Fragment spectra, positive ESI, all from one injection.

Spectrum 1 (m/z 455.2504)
peak_list = [(84.0445, 234, "C4H6NO+"), (86.0966, 33, "C5H12N+"), (98.0601, 140, "C5H8NO+"), (102.0550, 390, "C4H8NO2+"), (118.0863, 126, "C5H12NO2+"), (126.0550, 133, "C6H8NO2+"), (132.1018, 33, "C6H14NO2+"), (167.1181, 42, "C9H15N2O+"), (181.0972, 286, "C9H13N2O2+"), (183.1130, 410, "C9H15N2O2+"), (191.0814, 23, "C10H11N2O2+"), (195.1128, 79, "C10H15N2O2+"), (197.1285, 151, "C10H17N2O2+"), (199.1078, 435, "C9H15N2O3+"), (209.0922, 221, "C10H13N2O3+"), (211.1081, 32, "C10H15N2O3+"), (227.1029, 470, "C10H15N2O4+"), (229.1185, 513, "C10H17N2O4+"), (243.1340, 249, "C11H19N2O4+"), (245.1133, 126, "C10H17N2O5+"), (247.1287, 40, "C10H19N2O5+"), (261.1446, 42, "C11H21N2O5+"), (324.1555, 78, "C15H22N3O5+"), (338.1346, 156, "C15H20N3O6+"), (340.1869, 30, "C16H26N3O5+"), (342.1663, 220, "C15H24N3O6+"), (358.1975, 382, "C16H28N3O6+ loss of C5H7NO"), (455.2504, 999, "C21H35N4O7+ precursor")]
Annotation: Best ion formula, uncertain: C21H35N4O7+. The call may need more than this one scan. Retention time: 2.0 min.

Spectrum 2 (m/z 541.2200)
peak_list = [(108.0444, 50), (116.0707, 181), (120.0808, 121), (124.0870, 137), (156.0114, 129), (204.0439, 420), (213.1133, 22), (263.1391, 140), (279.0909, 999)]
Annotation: Low-mass fragments fit 124.0870 C6H10N3+, 120.0808 C8H10N+, 116.0707 C5H10NO2+, 108.0444 C6H6NO+. Formula: undetermined. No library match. Retention time: 2.0 min.

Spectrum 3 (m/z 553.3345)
peak_list = [(86.0965, 36), (130.0499, 70, "C5H8NO3+"), (147.0765, 304, "C5H11N2O3+"), (169.1336, 29), (183.1493, 153, "C10H19N2O+"), (197.1286, 29), (211.1442, 191, "C11H19N2O2+"), (227.1028, 76, "C10H15N2O4+"), (244.1293, 999, "C10H18N3O4+"), (310.2121, 33), (343.1979, 39), (553.3344, 170, "C26H45N6O7+ precursor")]
Annotation: Tentatively CC(C)CC(N)C(=O)N1CCCC1C(=O)NC(C(=O)N1CCCC1C(=O)NC(CCC(N)=O)C(=O)O)C(C)C or a related isomer (C26H44N6O7, [M+H]+). Retention time: 2.0 min.
Candidates for C26H44N6O7 [M+H]+, with the chance of each: CC(C)CC(N)C(=O)N1CCCC1C(=O)NC(C(=O)N1CCCC1C(=O)NC(CCC(N)=O)C(=O)O)C(C)C 54% | CCC(C)C(N)C(=O)N1CCCC1C(=O)NC(C(=O)N1CCCC1C(=O)NC(CCC(N)=O)C(=O)O)C(C)C (in silico) 7% | none of these 39%

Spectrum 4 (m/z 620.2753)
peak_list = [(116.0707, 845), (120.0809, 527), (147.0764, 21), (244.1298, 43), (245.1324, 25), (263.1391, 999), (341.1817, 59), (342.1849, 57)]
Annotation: Low-mass fragments fit 120.0809 C8H10N+, 116.0707 C5H10NO2+. Tentative formulas, best first: C37H38N3O6+ (94% of fragment height). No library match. Retention time: 2.0 min.

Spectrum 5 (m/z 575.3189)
peak_list = [(86.0965, 34, "C5H12N+"), (98.0600, 26, "C5H8NO+"), (115.0869, 30, "C5H11N2O+"), (120.0808, 153, "C8H10N+"), (126.0553, 18, "C6H8NO2+"), (169.0589, 14, "C5H10N2NaO3+"), (195.1136, 15), (198.1243, 14, "C9H16N3O2+"), (216.0982, 34, "C8H14N3O4+"), (217.0827, 32), (217.1338, 171, "C13H17N2O+"), (226.1189, 91, "C10H16N3O3+"), (234.1091, 18, "C8H16N3O5+"), (245.1284, 94, "C14H17N2O2+"), (251.1370, 19, "C11H20N2NaO3+"), (266.1109, 27, "C10H17N3NaO4+"), (304.1991, 89), (314.1358, 21), (331.1615, 121, "C13H23N4O6+"), (332.1937, 20), (350.2051, 114, "C16H29N3NaO4+"), (428.2140, 112, "C18H30N5O7+"), (429.2491, 28), (447.2579, 236), (470.2417, 17, "C24H32N5O5+"), (530.2949, 177, "C25H41N5NaO6+ loss of CH3NO"), (558.2900, 77, "C26H41N5NaO7+ loss of NH3"), (575.3181, 999, "C26H44N6NaO7+ precursor")]
Annotation: Ion C26H44N6NaO7+, likely [M+Na]+ of C26H44N6O7; structure open. Retention time: 2.0 min.
Candidates for C26H44N6O7 [M+Na]+, with the chance of each: CC(C)CC(N)C(=O)N1CCCC1C(=O)NC(C(=O)N1CCCC1C(=O)NC(CCC(N)=O)C(=O)O)C(C)C 21% | CCC(C)C(N)C(=O)N1CCCC1C(=O)NC(C(=O)N1CCCC1C(=O)NC(CCC(N)=O)C(=O)O)C(C)C (in silico) 3% | none of these 76%

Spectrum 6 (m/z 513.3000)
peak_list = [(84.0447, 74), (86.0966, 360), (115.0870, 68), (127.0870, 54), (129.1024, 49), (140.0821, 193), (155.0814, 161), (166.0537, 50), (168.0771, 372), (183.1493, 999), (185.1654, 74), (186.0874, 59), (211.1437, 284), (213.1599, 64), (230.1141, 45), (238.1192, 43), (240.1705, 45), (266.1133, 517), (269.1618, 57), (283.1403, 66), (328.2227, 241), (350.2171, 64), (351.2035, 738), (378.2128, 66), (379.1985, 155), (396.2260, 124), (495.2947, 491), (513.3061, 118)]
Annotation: Low-mass fragments fit 168.0771 C7H10N3O2+, 155.0814 C7H11N2O2+, 140.0821 C6H10N3O+, 127.0870 C6H11N2O+, 115.0870 C5H11N2O+, 86.0966 C5H12N+, 84.0447 C4H6NO+. Formula: undetermined. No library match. Retention time: 2.0 min.

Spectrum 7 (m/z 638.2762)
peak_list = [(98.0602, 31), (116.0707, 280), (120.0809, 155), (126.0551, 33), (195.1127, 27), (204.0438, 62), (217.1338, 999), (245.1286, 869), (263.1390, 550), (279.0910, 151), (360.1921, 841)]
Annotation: Low-mass fragments fit 120.0809 C8H10N+, 116.0707 C5H10NO2+. Tentative formulas, best first: C26H44N3O15+ (98% of fragment height). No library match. Retention time: 2.0 min.

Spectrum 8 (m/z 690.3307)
peak_list = [(84.0445, 202, "C4H6NO+"), (86.0966, 285, "C5H12N+"), (129.0658, 124, "C5H9N2O2+"), (132.1021, 164, "C6H14NO2+"), (166.0867, 101, "C9H12NO2+"), (171.0764, 341, "C7H11N2O3+"), (187.1078, 276, "C8H15N2O3+"), (189.0871, 329, "C7H13N2O4+"), (199.0717, 103, "C8H11N2O4+"), (201.1235, 166, "C9H17N2O3+"), (212.0916, 147, "C10H14NO4+"), (215.1030, 101, "C9H15N2O4+"), (217.0821, 999, "C8H13N2O5+"), (226.0824, 208, "C9H12N3O4+"), (229.1185, 532, "C10H17N2O4+"), (244.0930, 123, "C9H14N3O5+"), (246.1455, 207), (270.1448, 95, "C12H20N3O4+"), (294.1441, 255, "C14H20N3O4+"), (298.1393, 91, "C13H20N3O5+"), (316.1502, 434, "C13H22N3O6+"), (340.1521, 91, "C16H18N7O2+"), (344.1462, 156), (357.1762, 106), (375.1885, 94, "C15H27N4O7+"), (445.1927, 300), (559.2357, 95, "C22H35N6O11+"), (560.2186, 102, "C22H34N5O12+")]
Annotation: Best ion formula, uncertain: C28H48N7O13+. Retention time: 2.0 min.

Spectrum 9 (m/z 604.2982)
peak_list = [(84.0445, 45, "C4H6NO+"), (98.0600, 62, "C5H8NO+"), (102.0551, 35), (116.0707, 508, "C5H10NO2+"), (126.0550, 38), (136.0757, 897, "C8H10NO+"), (169.1337, 999, "C9H17N2O+"), (181.0977, 40), (197.1285, 685, "C10H17N2O2+"), (201.1234, 79, "C9H17N2O3+"), (209.0924, 83, "C10H13N2O3+"), (227.1028, 806, "C10H15N2O4+"), (229.1185, 150, "C10H17N2O4+"), (233.1286, 734, "C13H17N2O2+"), (245.1112, 67), (261.1233, 796, "C14H17N2O3+"), (265.1186, 35), (293.1129, 50, "C14H17N2O5+"), (314.1859, 60, "C18H24N3O2+"), (326.1711, 559, "C15H24N3O5+"), (342.1816, 208, "C19H24N3O3+"), (344.1827, 38), (360.1924, 297, "C19H26N3O4+"), (441.2347, 167, "C20H33N4O7+"), (461.2395, 176, "C23H33N4O6+"), (489.2346, 871, "C24H33N4O7+"), (507.2480, 35), (604.2978, 769, "C29H42N5O9+ precursor")]
Annotation: Likely beta-casochemotide-1, CC(C)C(NC(=O)C1CCCN1C(=O)C(N)Cc1ccc(O)cc1)C(=O)NC(CCC(=O)O)C(=O)N1CCCC1C(=O)O or a close isomer (C29H41N5O9, [M+H]+). Likely class: Polypeptides. Retention time: 2.0 min.
Candidates for C29H41N5O9 [M+H]+, with the chance of each: beta-casochemotide-1, CC(C)C(NC(=O)C1CCCN1C(=O)C(N)Cc1ccc(O)cc1)C(=O)NC(CCC(=O)O)C(=O)N1CCCC1C(=O)O 79% | none of these 21%

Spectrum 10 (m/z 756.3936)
peak_list = [(98.0601, 28), (116.0706, 96, "C5H10NO2+"), (120.0808, 52, "C8H10N+"), (126.0550, 39), (195.1125, 31), (217.1338, 370, "C13H17N2O+"), (229.1550, 38), (245.1285, 342, "C14H17N2O2+"), (263.1390, 519, "C14H19N2O3+"), (360.1921, 999)]
Annotation: Best ion formula, uncertain: C37H54N7O10+. A better scan would help confirm this. Retention time: 2.1 min.

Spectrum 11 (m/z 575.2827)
peak_list = [(84.0444, 49, "C4H6NO+"), (98.0601, 116, "C5H8NO+"), (101.0711, 61, "C4H9N2O+"), (106.0498, 46, "C3H8NO3+"), (115.0867, 167, "C5H11N2O+"), (120.0808, 904, "C8H10N+"), (126.0551, 102, "C6H8NO2+"), (195.1130, 70, "C10H15N2O2+"), (198.1238, 127, "C9H16N3O2+"), (199.0705, 34), (216.0983, 161, "C8H14N3O4+"), (217.0827, 124), (217.1339, 999, "C13H17N2O+"), (226.1189, 504, "C10H16N3O3+"), (234.1087, 81, "C8H16N3O5+"), (244.1283, 41), (245.1286, 681, "C14H17N2O2+"), (313.1498, 63, "C13H21N4O5+"), (314.1335, 96), (323.1710, 49), (331.1613, 749, "C13H23N4O6+"), (341.1810, 37), (342.1815, 54, "C19H24N3O3+"), (428.2142, 808, "C18H30N5O7+"), (442.2440, 36), (470.2399, 102, "C24H32N5O5+"), (557.2718, 28), (575.2814, 621, "C27H39N6O8+ precursor")]
Annotation: Likely NC(=O)CCC(NC(=O)C1CCCN1C(=O)C1CCCN1C(=O)C(N)Cc1ccccc1)C(=O)NC(CO)C(=O)O or a close isomer (C27H38N6O8, [M+H]+). Likely class: Polypeptides. Retention time: 2.1 min.
Candidates for C27H38N6O8 [M+H]+, with the chance of each: NC(=O)CCC(NC(=O)C1CCCN1C(=O)C1CCCN1C(=O)C(N)Cc1ccccc1)C(=O)NC(CO)C(=O)O 79% | none of these 21%

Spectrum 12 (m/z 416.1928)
peak_list = [(87.0554, 46, "C3H7N2O+"), (125.0713, 92, "C6H9N2O+"), (130.0650, 118, "C9H8N+"), (132.0809, 64, "C9H10N+"), (146.0600, 120, "C9H8NO+"), (152.0822, 43, "C7H10N3O+"), (159.0918, 260, "C10H11N2+"), (167.0814, 104, "C8H11N2O2+"), (169.0764, 85, "C11H9N2+"), (170.0600, 44, "C11H8NO+"), (184.1082, 324, "C8H14N3O2+"), (188.0707, 672, "C11H10NO2+"), (195.0765, 288, "C9H11N2O3+"), (205.0972, 317, "C11H13N2O2+"), (212.1030, 229, "C9H14N3O3+"), (215.0824, 79, "C12H11N2O2+"), (266.1287, 107, "C16H16N3O+"), (281.1286, 62, "C17H17N2O2+"), (294.1235, 655, "C17H16N3O2+"), (302.1497, 999, "C16H20N3O3+"), (337.1187, 49, "C19H17N2O4+ loss of CH9N3O"), (339.1451, 125, "C18H19N4O3+ loss of C2H7NO2"), (340.1295, 818, "C18H18N3O4+ loss of C2H8N2O"), (381.1558, 166, "C20H21N4O4+ loss of H2O + NH3"), (382.1400, 976), (398.1822, 348, "C20H24N5O4+ loss of H2O"), (399.1667, 260, "C20H23N4O5+ loss of NH3"), (416.1926, 240, "C20H26N5O5+ precursor")]
Annotation: Likely NC(=O)CC(N)C(=O)N1CCCC1C(=O)NC(Cc1c[nH]c2ccccc12)C(=O)O or a close isomer (C20H25N5O5, [M+H]+). Likely class: Carboxylic acids and derivatives. Retention time: 2.1 min.
Candidates for C20H25N5O5 [M+H]+, with the chance of each: NC(=O)CC(N)C(=O)N1CCCC1C(=O)NC(Cc1c[nH]c2ccccc12)C(=O)O 75% | none of these 25%

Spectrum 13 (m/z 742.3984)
peak_list = [(86.0966, 189, "C5H12N+"), (102.0551, 40, "C4H8NO2+"), (127.0867, 80, "C6H11N2O+"), (140.1435, 51, "C9H18N+"), (148.0605, 36), (155.0815, 555, "C7H11N2O2+"), (169.1336, 188, "C9H17N2O+"), (185.1651, 72, "C10H21N2O+"), (187.0716, 67, "C7H11N2O4+"), (197.1286, 199, "C10H17N2O2+"), (213.1598, 54, "C11H21N2O2+"), (243.1352, 50, "C12H15N6+"), (247.1298, 65), (254.1496, 97, "C12H20N3O3+"), (256.1290, 142, "C11H18N3O4+"), (284.1238, 999, "C12H18N3O5+"), (300.1542, 86), (355.1981, 123, "C16H27N4O5+"), (369.2135, 217), (382.1757, 90, "C21H24N3O4+"), (383.1922, 355), (397.2084, 350), (468.2817, 168), (496.2769, 287), (567.3539, 55), (595.3465, 135), (643.3311, 97, "C28H47N6O11+ loss of C5H9NO"), (742.3976, 688, "C33H56N7O12+ precursor")]
Annotation: Tentatively CCC(C)C(NC(=O)C(CCC(=O)O)NC(=O)CNC(=O)C1CCCN1C(=O)C(N)C(C)C)C(=O)NC(C(=O)NC(CCC(=O)O)C(=O)O)C(C)C or a related isomer (C33H55N7O12, [M+H]+). Retention time: 2.1 min.
Candidates for C33H55N7O12 [M+H]+, with the chance of each: CCC(C)C(NC(=O)C(CCC(=O)O)NC(=O)CNC(=O)C1CCCN1C(=O)C(N)C(C)C)C(=O)NC(C(=O)NC(CCC(=O)O)C(=O)O)C(C)C 55% | CC(C)CC(NC(=O)C(CCC(=O)O)NC(=O)CNC(=O)C1CCCN1C(=O)C(N)C(C)C)C(=O)NC(C(=O)NC(CCC(=O)O)C(=O)O)C(C)C (in silico) 3% | none of these 42%

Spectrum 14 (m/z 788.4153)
peak_list = [(86.0966, 93, "C5H12N+"), (102.0550, 34, "C4H8NO2+"), (112.0869, 176, "C5H10N3+"), (115.0867, 47, "C5H11N2O+"), (116.0708, 30, "C5H10NO2+"), (140.0818, 70, "C6H10N3O+"), (157.1087, 42, "C6H13N4O+"), (197.1281, 48, "C10H17N2O2+"), (199.1079, 56, "C9H15N2O3+"), (215.1394, 58, "C10H19N2O3+"), (217.1336, 38, "C13H17N2O+"), (226.1190, 64, "C10H16N3O3+"), (227.1031, 67), (241.1297, 475, "C10H17N4O3+"), (243.1335, 53), (245.1283, 39, "C14H17N2O2+"), (263.1392, 45, "C14H19N2O3+"), (269.1245, 124, "C11H17N4O4+"), (286.1513, 35, "C11H20N5O4+"), (360.1928, 91), (382.2091, 29), (483.2581, 29), (511.2512, 32), (528.2742, 38, "C17H38N9O10+"), (658.3054, 40, "C27H44N7O12+"), (675.3302, 105, "C27H47N8O12+"), (771.3921, 56), (788.4153, 999, "C33H58N9O13+ precursor")]
Annotation: Ion C33H58N9O13+, likely [M+H]+ of C33H57N9O13; structure open. Retention time: 2.1 min.
Candidates for C33H57N9O13 [M+H]+, with the chance of each: CC(C)CC(NC(=O)C(CCC(=O)O)NC(=O)C(CCC(=O)O)NC(=O)C(CC(C)C)NC(=O)C(CCC(=O)O)NC(=O)C(N)CCCN=C(N)N)C(=O)O 19% | none of these 81%

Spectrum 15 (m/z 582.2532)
peak_list = [(120.0806, 7), (138.0526, 17, "C5H9NNaO2+"), (141.1022, 8), (152.0317, 7), (169.0972, 8), (170.0425, 9), (188.0683, 34, "C9H11NNaO2+"), (191.0794, 13), (209.0894, 31, "C8H14N2NaO3+"), (267.0933, 21, "C7H15N4O7+"), (285.1208, 17, "C14H18N2NaO3+"), (310.1523, 110), (320.1379, 19, "C17H19N3NaO2+"), (338.1475, 41, "C17H21N3NaO3+"), (356.1582, 169, "C17H23N3NaO4+"), (382.1731, 10), (407.2038, 9), (435.1986, 22, "C21H32NaO8+"), (452.2273, 9), (453.2109, 327, "C22H30N4NaO5+"), (511.2155, 10), (536.2487, 27, "C26H35N5NaO6+ loss of CH2O2"), (564.2435, 39, "C27H35N5NaO7+ loss of H2O"), (582.2537, 999, "C27H37N5NaO8+ precursor")]
Annotation: Likely CC(N)C(=O)N1CCCC1C(=O)NC(Cc1ccccc1)C(=O)N1CCCC1C(=O)NC(CCC(=O)O)C(=O)O or a close isomer (C27H37N5O8, [M+Na]+). Retention time: 2.1 min.
Candidates for C27H37N5O8 [M+Na]+, with the chance of each: CC(N)C(=O)N1CCCC1C(=O)NC(Cc1ccccc1)C(=O)N1CCCC1C(=O)NC(CCC(=O)O)C(=O)O 74% | none of these 26%

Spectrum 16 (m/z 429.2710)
peak_list = [(84.0446, 77, "C4H6NO+"), (86.0966, 492, "C5H12N+"), (101.0711, 74, "C4H9N2O+"), (116.0707, 522, "C5H10NO2+"), (120.0655, 23), (127.0867, 54, "C6H11N2O+"), (128.1072, 57, "C7H14NO+"), (129.1026, 21), (153.1024, 21), (155.0816, 41, "C7H11N2O2+"), (169.1335, 293, "C9H17N2O+"), (171.1129, 324, "C8H15N2O2+"), (173.1286, 999, "C8H17N2O2+"), (183.1130, 39), (197.1288, 208, "C10H17N2O2+"), (199.1080, 259, "C9H15N2O3+"), (201.1234, 896, "C9H17N2O3+"), (215.1393, 100, "C10H19N2O3+"), (217.1451, 22), (219.1335, 49, "C9H19N2O4+"), (229.1549, 371, "C11H21N2O3+"), (231.1707, 138, "C11H23N2O3+"), (280.1647, 23), (298.1757, 181, "C14H24N3O4+"), (314.2074, 140, "C15H28N3O4+"), (328.2239, 109, "C16H30N3O4+"), (411.2621, 20), (429.2703, 308, "C20H37N4O6+ precursor")]
Annotation: Ion C20H37N4O6+, likely [M+H]+ of C20H36N4O6; structure open. Retention time: 2.1 min.

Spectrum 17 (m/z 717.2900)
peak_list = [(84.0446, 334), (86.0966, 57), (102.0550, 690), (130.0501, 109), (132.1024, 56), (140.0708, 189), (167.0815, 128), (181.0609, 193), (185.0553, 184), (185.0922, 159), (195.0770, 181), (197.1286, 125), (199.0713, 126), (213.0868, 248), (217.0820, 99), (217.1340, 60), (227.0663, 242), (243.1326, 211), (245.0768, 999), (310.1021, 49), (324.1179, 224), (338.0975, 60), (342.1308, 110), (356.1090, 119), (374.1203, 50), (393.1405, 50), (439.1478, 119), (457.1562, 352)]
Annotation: Low-mass fragments fit 167.0815 C8H11N2O2+, 140.0708 C7H10NO2+, 132.1024 C6H14NO2+, 130.0501 C5H8NO3+, 102.0550 C4H8NO2+, 86.0966 C5H12N+, 84.0446 C4H6NO+. Formula: undetermined. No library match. Retention time: 2.2 min.

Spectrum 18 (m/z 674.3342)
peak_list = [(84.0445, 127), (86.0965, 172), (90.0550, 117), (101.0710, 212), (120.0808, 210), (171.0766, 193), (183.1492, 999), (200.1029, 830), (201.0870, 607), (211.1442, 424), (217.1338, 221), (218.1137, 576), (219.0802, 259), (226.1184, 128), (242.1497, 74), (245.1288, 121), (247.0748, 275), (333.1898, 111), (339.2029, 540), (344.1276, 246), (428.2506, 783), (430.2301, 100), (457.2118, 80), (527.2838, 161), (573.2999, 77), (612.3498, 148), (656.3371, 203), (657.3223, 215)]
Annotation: Low-mass fragments fit 171.0766 C7H11N2O3+, 120.0808 C8H10N+, 101.0710 C4H9N2O+, 90.0550 C3H8NO2+, 86.0965 C5H12N+, 84.0445 C4H6NO+. Formula: undetermined. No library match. Retention time: 2.2 min.

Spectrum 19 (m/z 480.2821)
peak_list = [(86.0965, 68, "C5H12N+"), (116.0706, 84, "C5H10NO2+"), (127.0866, 175, "C6H11N2O+"), (155.0815, 999, "C7H11N2O2+"), (183.0766, 41, "C8H11N2O3+"), (183.1492, 986, "C10H19N2O+"), (211.1441, 157, "C11H19N2O2+"), (240.1706, 181, "C12H22N3O2+"), (250.1543, 23), (252.1341, 318, "C12H18N3O3+"), (268.1656, 69, "C13H22N3O3+"), (326.2076, 28), (337.2232, 862, "C17H29N4O3+"), (365.2185, 623, "C18H29N4O4+"), (383.2297, 23), (480.2821, 236, "C23H38N5O6+ precursor")]
Annotation: Tentatively CCC(C)C(NC(=O)C1CCCN1C(=O)CNC(=O)C1CCCN1)C(=O)N1CCCC1C(=O)O or a related isomer (C23H37N5O6, [M+H]+). Likely class: Polypeptides. Retention time: 2.2 min.
Candidates for C23H37N5O6 [M+H]+, with the chance of each: CCC(C)C(NC(=O)C1CCCN1C(=O)CNC(=O)C1CCCN1)C(=O)N1CCCC1C(=O)O 57% | CC(C)CC(NC(=O)C1CCCN1C(=O)CNC(=O)C1CCCN1)C(=O)N1CCCC1C(=O)O (in silico) 3% | none of these 40%

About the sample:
Listed for the study as a whole: Pseudomonas, Bacillus
Mass spectrometer: Q Exactive
Medium: LB
Time: 96 hours
Project: Pseud Bac timecourse
